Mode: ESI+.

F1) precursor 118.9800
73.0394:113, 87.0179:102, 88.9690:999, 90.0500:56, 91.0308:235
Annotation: Reads as inorganic or metal-containing ion. A better scan would help confirm this. RT = 656 s

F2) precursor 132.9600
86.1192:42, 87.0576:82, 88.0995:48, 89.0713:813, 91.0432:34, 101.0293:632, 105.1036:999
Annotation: Reads as inorganic or metal-containing ion. A better scan would help confirm this. RT = 657 s

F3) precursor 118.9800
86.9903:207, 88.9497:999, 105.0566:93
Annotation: Reads as inorganic or metal-containing ion. A better scan would help confirm this. RT = 657 s

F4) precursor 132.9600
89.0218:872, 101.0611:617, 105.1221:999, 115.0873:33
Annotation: Reads as inorganic or metal-containing ion. A better scan would help confirm this. RT = 658 s

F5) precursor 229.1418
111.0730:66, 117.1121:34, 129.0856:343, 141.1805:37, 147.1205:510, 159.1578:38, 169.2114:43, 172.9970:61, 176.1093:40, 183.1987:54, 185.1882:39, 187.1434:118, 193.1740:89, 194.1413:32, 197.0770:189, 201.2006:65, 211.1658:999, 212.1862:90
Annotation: Tentative composition C12H21O4+. A better scan would help confirm this. Some main peaks are unassigned, so the spectrum may be mixed. RT = 658 s

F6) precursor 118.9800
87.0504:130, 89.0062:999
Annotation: Reads as inorganic or metal-containing ion. A better scan would help confirm this. RT = 658 s

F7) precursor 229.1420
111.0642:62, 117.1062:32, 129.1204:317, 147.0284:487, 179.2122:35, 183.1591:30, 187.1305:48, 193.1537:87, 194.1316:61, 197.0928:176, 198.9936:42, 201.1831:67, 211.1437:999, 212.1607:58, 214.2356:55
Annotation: Tentative composition C12H21O4+. A better scan would help confirm this. Some main peaks are unassigned, so the spectrum may be mixed. RT = 659 s

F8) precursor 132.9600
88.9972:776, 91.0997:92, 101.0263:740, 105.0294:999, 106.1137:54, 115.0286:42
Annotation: Reads as inorganic or metal-containing ion. A better scan would help confirm this. RT = 659 s

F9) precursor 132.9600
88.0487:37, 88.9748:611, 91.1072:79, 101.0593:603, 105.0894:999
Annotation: Reads as inorganic or metal-containing ion. A better scan would help confirm this. RT = 660 s

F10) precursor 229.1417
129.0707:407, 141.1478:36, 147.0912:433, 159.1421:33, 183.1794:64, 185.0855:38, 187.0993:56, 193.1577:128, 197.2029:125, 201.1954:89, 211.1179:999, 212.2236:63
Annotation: Tentative composition C12H21O4+. A better scan would help confirm this. Some main peaks are unassigned, so the spectrum may be mixed. RT = 661 s

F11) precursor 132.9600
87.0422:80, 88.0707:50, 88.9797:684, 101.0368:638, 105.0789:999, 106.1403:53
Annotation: Reads as inorganic or metal-containing ion. A better scan would help confirm this. RT = 661 s

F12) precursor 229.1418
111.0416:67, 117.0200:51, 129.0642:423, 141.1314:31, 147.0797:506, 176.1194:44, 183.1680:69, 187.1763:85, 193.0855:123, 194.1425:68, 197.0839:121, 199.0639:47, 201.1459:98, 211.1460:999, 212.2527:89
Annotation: Tentative composition C12H21O4+. A better scan would help confirm this. Some main peaks are unassigned, so the spectrum may be mixed. RT = 662 s

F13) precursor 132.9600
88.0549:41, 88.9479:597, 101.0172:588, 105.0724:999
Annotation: Reads as inorganic or metal-containing ion. A better scan would help confirm this. RT = 662 s

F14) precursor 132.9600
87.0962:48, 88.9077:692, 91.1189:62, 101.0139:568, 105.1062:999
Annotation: Reads as inorganic or metal-containing ion. A better scan would help confirm this. RT = 664 s

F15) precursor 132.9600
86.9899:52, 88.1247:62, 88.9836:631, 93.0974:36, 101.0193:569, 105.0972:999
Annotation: Reads as inorganic or metal-containing ion. A better scan would help confirm this. RT = 665 s

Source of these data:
Source: Homo sapiens
MS platform: LTQ Orbitrap Velos (Thermo Scientific)
Run details: material: maternal plasma
Study: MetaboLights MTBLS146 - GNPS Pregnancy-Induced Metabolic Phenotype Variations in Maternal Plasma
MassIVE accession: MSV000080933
